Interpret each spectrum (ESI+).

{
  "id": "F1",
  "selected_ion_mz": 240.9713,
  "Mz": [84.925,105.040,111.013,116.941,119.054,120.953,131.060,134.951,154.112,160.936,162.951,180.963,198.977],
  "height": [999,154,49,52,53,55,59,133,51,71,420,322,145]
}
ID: Likely inorganic or metal-containing ion. It comes off at 2.0 min.

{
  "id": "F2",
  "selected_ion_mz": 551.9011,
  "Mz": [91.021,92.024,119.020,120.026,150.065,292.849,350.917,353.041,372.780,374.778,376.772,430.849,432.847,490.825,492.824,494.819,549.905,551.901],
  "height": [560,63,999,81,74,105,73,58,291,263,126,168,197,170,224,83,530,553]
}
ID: Likely inorganic or metal-containing ion. It comes off at 2.9 min.

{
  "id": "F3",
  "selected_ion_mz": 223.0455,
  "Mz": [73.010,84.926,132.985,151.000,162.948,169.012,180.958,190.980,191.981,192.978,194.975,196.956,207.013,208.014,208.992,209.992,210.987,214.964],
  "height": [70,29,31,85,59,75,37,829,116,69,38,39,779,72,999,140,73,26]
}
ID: Likely inorganic or metal-containing ion. This scan alone may not settle the call. It comes off at 3.0 min.

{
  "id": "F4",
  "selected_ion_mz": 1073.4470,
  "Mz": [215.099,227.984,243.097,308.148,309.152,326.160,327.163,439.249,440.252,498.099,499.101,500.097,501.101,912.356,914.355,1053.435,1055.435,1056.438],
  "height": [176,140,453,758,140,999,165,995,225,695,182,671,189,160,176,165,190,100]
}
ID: Neutral losses: HF to 1053.435. It comes off at 3.5 min.

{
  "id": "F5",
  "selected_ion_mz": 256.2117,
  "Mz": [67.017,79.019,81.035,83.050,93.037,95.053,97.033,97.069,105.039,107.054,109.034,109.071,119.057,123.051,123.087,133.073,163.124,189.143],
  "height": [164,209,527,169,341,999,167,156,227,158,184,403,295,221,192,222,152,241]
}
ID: Not annotated. It comes off at 4.4 min.

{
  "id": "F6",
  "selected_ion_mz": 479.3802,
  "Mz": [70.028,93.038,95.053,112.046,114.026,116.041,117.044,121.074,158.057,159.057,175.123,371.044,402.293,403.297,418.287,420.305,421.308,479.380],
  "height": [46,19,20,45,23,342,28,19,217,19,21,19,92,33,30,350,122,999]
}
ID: Neutral losses: C3H9N to 420.305. By mass alone: 70.028 C3H4NO+. It comes off at 4.6 min.

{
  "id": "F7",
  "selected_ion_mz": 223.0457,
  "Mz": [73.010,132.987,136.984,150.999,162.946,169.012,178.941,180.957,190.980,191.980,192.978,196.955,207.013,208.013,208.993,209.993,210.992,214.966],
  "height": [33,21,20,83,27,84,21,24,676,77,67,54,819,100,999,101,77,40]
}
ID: Likely inorganic or metal-containing ion. This scan alone may not settle the call. It comes off at 4.6 min.

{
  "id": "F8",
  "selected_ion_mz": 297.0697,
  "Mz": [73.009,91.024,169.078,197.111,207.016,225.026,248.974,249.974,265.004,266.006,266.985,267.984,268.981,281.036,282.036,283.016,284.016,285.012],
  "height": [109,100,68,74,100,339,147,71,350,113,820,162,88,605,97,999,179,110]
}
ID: Likely metal adduct ion. It comes off at 4.6 min.

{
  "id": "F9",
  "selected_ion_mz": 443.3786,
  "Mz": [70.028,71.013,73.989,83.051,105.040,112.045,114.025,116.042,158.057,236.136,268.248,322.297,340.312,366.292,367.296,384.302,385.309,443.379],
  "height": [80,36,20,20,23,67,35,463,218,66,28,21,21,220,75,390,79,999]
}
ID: Neutral losses: C3H9N to 384.302. By mass alone: 71.013 C3H3O2+, 70.028 C3H4NO+. It comes off at 4.7 min.

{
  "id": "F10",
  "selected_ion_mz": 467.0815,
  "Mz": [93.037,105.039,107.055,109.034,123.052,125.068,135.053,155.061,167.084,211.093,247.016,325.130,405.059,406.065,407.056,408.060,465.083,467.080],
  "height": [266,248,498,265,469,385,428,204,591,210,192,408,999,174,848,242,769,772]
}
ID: Neutral losses: C2H4O2 to 407.056. It comes off at 4.8 min.

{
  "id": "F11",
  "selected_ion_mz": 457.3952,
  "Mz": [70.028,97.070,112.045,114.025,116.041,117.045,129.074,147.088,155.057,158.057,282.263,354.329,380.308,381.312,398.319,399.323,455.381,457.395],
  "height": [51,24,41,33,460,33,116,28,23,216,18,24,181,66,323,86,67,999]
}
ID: Neutral losses: C3H9N to 398.319. By mass alone: 70.028 C3H4NO+. It comes off at 5.1 min.

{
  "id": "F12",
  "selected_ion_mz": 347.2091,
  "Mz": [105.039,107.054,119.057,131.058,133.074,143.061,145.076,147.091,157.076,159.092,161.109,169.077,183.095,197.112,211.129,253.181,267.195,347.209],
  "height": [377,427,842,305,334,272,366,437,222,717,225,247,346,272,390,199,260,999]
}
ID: By mass alone: 145.076 C9H9N2+. It comes off at 5.2 min.

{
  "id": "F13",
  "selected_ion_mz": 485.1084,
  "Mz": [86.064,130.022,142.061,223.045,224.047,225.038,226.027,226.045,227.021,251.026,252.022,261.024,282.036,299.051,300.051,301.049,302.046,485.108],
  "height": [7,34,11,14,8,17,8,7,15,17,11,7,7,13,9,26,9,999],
  "assignment": ["","","","C7H11O8+","","","","","","","","C9H9O9+","","C14H12NaO6+","","","","C22H22NaO11+ (precursor)"]
}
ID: Best ion formula, uncertain: C22H22NaO11+. This scan alone may not settle the call. It comes off at 6.4 min.

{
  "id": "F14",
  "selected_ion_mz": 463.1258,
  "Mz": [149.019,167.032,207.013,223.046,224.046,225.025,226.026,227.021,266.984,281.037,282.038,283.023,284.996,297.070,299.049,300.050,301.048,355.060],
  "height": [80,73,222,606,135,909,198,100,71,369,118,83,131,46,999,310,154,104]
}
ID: Best ion formula, uncertain: C22H23O11+. This ion alone may not settle the call. It comes off at 6.4 min.

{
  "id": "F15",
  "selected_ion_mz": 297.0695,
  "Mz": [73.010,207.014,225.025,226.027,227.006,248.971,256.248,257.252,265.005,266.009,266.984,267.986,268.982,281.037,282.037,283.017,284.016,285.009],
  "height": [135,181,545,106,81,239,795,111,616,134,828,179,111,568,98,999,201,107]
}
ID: Likely metal adduct ion. It comes off at 6.4 min.

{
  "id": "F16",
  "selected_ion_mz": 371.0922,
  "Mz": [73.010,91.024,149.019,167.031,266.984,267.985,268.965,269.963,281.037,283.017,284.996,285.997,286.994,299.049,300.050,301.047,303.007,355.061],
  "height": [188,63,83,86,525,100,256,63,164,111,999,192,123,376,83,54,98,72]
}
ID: Reads as iron adduct ion (FeC14H23N2O6+). This scan alone may not settle the call. It comes off at 7.2 min.

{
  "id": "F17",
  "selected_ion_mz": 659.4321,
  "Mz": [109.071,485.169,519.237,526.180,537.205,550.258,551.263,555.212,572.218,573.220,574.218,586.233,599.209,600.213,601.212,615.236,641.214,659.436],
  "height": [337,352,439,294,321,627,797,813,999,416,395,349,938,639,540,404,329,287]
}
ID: Best ion formula, uncertain: C42H59O6+. This ion alone may not settle the call. Much of the strong signal is not assigned to this ion. It comes off at 7.3 min.

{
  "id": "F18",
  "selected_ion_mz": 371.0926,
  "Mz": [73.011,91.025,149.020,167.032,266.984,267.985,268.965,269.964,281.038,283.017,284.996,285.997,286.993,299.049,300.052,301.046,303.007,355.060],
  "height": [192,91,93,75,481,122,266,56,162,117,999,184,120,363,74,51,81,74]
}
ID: Reads as iron adduct ion (FeC14H23N2O6+). This scan alone may not settle the call. It comes off at 7.8 min.

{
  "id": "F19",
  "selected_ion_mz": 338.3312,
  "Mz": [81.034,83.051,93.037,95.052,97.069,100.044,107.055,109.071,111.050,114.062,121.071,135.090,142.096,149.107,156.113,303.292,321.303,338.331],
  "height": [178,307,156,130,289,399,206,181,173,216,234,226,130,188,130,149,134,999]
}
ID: Neutral losses: NH3 to 321.303, H2O + NH3 to 303.292. By mass alone: 81.034 C5H5O+. It comes off at 8.0 min.

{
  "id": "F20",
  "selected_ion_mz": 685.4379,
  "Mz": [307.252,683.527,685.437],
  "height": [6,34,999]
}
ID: Composition C42H63NaO4P+; not identified further. This ion alone may not settle the call. It comes off at 10.1 min.

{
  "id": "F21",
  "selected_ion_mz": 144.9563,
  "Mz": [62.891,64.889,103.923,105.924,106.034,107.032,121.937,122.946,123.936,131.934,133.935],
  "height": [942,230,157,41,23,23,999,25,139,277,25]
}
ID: Likely inorganic or metal-containing ion. It comes off at 12.2 min.

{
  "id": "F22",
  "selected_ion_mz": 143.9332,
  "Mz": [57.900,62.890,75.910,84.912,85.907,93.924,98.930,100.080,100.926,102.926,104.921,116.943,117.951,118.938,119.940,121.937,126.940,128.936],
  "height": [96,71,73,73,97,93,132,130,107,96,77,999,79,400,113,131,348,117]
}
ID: Likely inorganic or metal-containing ion. It comes off at 12.3 min.

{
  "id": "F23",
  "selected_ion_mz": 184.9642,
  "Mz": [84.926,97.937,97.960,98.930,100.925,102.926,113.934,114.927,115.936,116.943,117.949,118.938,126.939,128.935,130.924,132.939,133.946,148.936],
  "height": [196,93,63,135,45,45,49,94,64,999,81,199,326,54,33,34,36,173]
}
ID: Likely inorganic or metal-containing ion. It comes off at 12.3 min.

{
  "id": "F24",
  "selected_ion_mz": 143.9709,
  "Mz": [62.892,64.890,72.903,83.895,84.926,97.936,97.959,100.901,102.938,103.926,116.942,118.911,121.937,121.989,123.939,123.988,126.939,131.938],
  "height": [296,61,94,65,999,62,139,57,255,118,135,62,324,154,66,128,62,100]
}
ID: Likely inorganic or metal-containing ion. It comes off at 12.4 min.

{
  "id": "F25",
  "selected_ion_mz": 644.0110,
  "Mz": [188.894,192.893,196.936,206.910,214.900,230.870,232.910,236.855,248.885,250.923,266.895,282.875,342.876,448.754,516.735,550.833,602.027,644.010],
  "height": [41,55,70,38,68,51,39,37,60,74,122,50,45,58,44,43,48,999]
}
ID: Likely inorganic or metal-containing ion. This scan alone may not settle the call. It comes off at 12.5 min.

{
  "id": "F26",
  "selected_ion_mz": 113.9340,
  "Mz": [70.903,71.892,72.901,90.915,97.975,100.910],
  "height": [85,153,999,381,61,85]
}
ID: Likely inorganic or metal-containing ion. It comes off at 12.5 min.

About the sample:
Source: Rivulariaceae (cyanobacteria)
Mass spectrometer: maXis
Preparation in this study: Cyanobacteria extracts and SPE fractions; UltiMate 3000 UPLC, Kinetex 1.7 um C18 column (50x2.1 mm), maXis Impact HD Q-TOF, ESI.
Sample metadata: method: C18 reversed phase LC-MS/MS, maXis Q-TOF, ESI
Data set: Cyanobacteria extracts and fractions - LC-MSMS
Tags: Rivulariaceae, Cyanobacteria
